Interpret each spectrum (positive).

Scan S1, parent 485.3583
84.0810 (0.034)
102.0914 (1.000) = C5H12NO+
103.0948 (0.021)
123.1168 (0.087) = C9H15+
128.1070 (0.057) = C7H14NO+
184.1698 (0.092) = C11H22NO+ (piece *C1CC(C)(C)N(CCO)C(C)(C)C1)
302.1956 (0.109) = C15H28NO5+ (piece *OC(=O)CCC(=O)OC1CC(C)(C)N(CCO)C(C)(C)C1)
485.3588 (0.514) = C26H49N2O6+ (precursor)
[M+H]+ of C26H48N2O6, probably CC1(C)CC(OC(=O)CCC(=O)OC2CC(C)(C)N(CCO)C(C)(C)C2)CC(C)(C)N1CCO. Likely class: Piperidines. Confidence 0.72. RT 1.6 min.
Candidates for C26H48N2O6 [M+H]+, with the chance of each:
  CC1(C)CC(OC(=O)CCC(=O)OC2CC(C)(C)N(CCO)C(C)(C)C2)CC(C)(C)N1CCO, p=0.72
  CCON1C(C)(C)CC(OC(=O)CCC(=O)OC2CC(C)(C)N(OCC)C(C)(C)C2)CC1(C)C, p=0.04
  other, p=0.24

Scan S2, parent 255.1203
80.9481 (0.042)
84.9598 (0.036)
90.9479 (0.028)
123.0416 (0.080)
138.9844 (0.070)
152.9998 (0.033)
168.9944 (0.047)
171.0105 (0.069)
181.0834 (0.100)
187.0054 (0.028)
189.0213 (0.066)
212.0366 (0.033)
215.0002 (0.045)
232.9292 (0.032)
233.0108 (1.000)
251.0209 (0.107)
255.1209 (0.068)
Likely inorganic or metal-containing ion. A better scan would help confirm this. Confidence 0.78. RT 1.5 min.

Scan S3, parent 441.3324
58.0656 (0.090) = C3H8N+
80.9480 (0.062)
81.0699 (0.022)
84.0809 (0.023)
102.0914 (1.000) = C5H12NO+
103.0947 (0.021)
123.1168 (0.084) = C9H15+
128.1066 (0.053) = C7H14NO+
140.1436 (0.158) = C9H18N+
258.1701 (0.047) = C13H24NO4+ loss of C11H21NO
441.3327 (0.606) = C24H45N2O5+ (precursor)
Ion C24H45N2O5+, likely [M+H]+ of C24H44N2O5; structure open. Confidence 0.90. RT 1.6 min.

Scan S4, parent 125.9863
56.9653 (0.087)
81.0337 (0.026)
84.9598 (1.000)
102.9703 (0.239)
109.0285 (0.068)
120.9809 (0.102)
Probably not a sample metabolite as such: calcium adduct ion, CaC3H4NO2+. Confidence 0.65. RT 1.6 min.

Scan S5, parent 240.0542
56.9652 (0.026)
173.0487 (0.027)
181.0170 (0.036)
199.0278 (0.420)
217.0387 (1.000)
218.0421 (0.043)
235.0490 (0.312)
Likely metal adduct ion. Confidence 0.58. RT 1.5 min.

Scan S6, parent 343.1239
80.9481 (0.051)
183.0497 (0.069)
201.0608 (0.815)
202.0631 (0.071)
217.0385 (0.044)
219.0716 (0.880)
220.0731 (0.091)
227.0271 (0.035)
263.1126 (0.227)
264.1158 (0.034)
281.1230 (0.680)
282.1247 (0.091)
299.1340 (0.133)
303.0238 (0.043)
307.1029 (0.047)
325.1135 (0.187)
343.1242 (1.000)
Losses from the precursor: H2O to 325.1135, CO2 to 299.1340. No confident formula. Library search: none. RT 1.6 min.

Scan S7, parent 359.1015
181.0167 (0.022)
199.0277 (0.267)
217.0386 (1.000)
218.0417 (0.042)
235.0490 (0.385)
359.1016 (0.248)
Tentative formulas, best first: C13H19N4O6S+ 0.28. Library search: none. RT 1.6 min.

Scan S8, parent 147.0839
55.0183 (0.048) = C3H3O+ loss of C4H12S
55.0548 (0.243) = C4H7+ loss of C3H8OS
56.9652 (0.027)
62.9903 (0.112) = CH3OS+ loss of C6H12
64.9275 (0.008)
69.0338 (0.047) = C4H5O+ loss of C3H10S
69.0702 (0.081) = C5H9+ loss of C2H6OS
73.0109 (0.013) = C3H5S+ loss of C4H10O
77.0058 (0.209) = C2H5OS+ loss of C5H10
79.0182 (0.010)
83.0493 (0.013) = C5H7O+ loss of C2H8S
84.9598 (0.028)
85.0286 (0.026)
85.1015 (0.029) = C6H13+ loss of CH2OS
86.0683 (0.008)
87.0263 (0.045) = C4H7S+ loss of C3H8O
87.0441 (0.081)
88.9527 (0.116)
91.0212 (0.045) = C3H7OS+ loss of C4H8
95.0856 (0.061) = C7H11+ loss of H4OS
97.1012 (0.316) = C7H13+ loss of H2OS
100.0245 (0.016)
103.0390 (0.008)
105.0695 (0.008)
106.9634 (0.016)
115.0391 (0.251)
118.0348 (0.010)
122.0191 (0.027)
123.0217 (0.014)
123.9645 (0.066)
124.0150 (0.251)
126.0525 (0.008)
128.0193 (0.033)
129.0199 (0.008)
142.0257 (0.025)
147.0838 (1.000) = C7H15OS+ (precursor)
Ion C7H15OS+, likely [M+H]+ of C7H14OS; structure open. Confidence 0.79. RT 1.6 min.

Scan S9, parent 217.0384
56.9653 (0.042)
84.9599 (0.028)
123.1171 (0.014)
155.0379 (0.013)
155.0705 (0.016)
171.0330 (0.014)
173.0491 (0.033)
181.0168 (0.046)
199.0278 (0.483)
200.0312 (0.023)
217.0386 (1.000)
Likely metal adduct ion. Confidence 0.60. RT 1.6 min.

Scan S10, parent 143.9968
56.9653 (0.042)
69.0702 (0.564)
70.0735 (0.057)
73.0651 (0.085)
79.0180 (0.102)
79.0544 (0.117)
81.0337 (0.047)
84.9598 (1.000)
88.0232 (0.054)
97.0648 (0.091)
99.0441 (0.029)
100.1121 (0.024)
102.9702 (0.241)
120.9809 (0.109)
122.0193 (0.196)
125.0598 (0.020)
Likely inorganic or metal-containing ion. Confidence 0.80. RT 1.5 min.

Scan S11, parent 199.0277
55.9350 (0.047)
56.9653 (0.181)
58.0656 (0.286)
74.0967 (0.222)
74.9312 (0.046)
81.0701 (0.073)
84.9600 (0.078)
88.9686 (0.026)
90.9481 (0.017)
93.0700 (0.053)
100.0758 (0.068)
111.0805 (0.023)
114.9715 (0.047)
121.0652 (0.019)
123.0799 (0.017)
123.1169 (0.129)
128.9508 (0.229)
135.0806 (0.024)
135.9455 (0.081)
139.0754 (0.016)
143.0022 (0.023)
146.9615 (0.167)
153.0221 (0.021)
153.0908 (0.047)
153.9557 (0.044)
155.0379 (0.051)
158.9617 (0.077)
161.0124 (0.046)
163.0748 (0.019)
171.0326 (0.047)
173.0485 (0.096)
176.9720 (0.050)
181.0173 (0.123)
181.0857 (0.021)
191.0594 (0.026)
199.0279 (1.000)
Losses from the precursor: H2O to 181.0173, CO to 171.0326, CO2 to 155.0379. No confident formula. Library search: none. RT 1.6 min.

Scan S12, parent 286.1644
57.0425 (0.022)
69.0706 (0.144) = C5H9+
80.9482 (0.049)
81.0706 (0.035)
82.9453 (0.029)
84.9604 (0.039)
86.0602 (0.562) = C4H8NO+
97.0651 (0.030)
100.0758 (0.348) = C5H10NO+ loss of C9H14O4
105.0265 (0.024)
112.0761 (0.053) = C6H10NO+ loss of C8H14O4
123.1171 (0.109) = C9H15+ loss of C5H9NO5
125.9362 (0.060)
165.1816 (0.032)
168.1385 (1.000) = C10H18NO+ loss of C4H6O4
169.1423 (0.033)
188.2241 (0.027)
189.0742 (0.025)
199.0287 (0.149)
203.0224 (0.025)
211.9152 (0.026)
217.0387 (0.663)
218.0443 (0.035)
222.8997 (0.060)
227.0278 (0.103)
235.0493 (0.284)
240.9113 (0.152)
241.0386 (0.048)
245.0354 (0.029)
259.0500 (0.114)
269.1034 (0.029)
286.1648 (0.561) = C14H24NO5+ (precursor)
Ion formula probably C14H24NO5+. A better scan would help confirm this. Confidence 0.88. RT 1.5 min.

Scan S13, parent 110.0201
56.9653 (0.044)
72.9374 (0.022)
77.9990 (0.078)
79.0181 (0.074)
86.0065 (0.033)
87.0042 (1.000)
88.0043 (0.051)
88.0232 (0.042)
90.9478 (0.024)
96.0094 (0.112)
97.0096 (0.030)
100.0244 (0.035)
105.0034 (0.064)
Probably not a sample metabolite as such: magnesium adduct ion, MgC2H4N3O+. Confidence 0.92. RT 1.6 min.

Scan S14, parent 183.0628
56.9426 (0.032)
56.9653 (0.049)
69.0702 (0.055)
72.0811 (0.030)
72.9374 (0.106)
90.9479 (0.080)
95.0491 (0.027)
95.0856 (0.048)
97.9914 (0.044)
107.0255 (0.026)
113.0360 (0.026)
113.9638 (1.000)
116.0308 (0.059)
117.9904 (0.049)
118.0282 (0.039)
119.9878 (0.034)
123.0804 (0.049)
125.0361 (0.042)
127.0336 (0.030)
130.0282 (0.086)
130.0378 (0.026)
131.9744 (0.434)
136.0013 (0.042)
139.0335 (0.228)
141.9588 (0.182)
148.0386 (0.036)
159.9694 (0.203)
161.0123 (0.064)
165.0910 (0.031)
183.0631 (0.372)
Ion formula probably C7H12NaO4+. This ion alone may not settle the call. Much of the strong signal is not assigned to this ion. RT 1.5 min.

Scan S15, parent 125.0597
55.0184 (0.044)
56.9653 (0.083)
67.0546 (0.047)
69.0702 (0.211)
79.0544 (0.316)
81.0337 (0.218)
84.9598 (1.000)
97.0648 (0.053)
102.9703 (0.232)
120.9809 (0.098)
Ion formula probably C7H9O2+. Much of the strong signal is not assigned to this ion. RT 1.6 min.

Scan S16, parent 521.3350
84.0809 (0.027)
102.0914 (0.993) = C5H12NO+
103.0949 (0.025)
123.1169 (0.066) = C9H15+
128.1071 (0.044) = C7H14NO+
184.1696 (0.053) = C11H22NO+
302.1955 (0.138) = C16H27N2NaO2+•
485.3586 (1.000)
486.3612 (0.128)
Ion formula probably C30H46N2NaO4+. This ion alone may not settle the call. Confidence 0.82. RT 1.6 min.

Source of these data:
Source given for the study: environmental samples
Acquired on: Q Exactive
Preparation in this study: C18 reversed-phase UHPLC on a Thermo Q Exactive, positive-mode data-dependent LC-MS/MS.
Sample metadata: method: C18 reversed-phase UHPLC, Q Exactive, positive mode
Study: EMP 500 Metabolomics
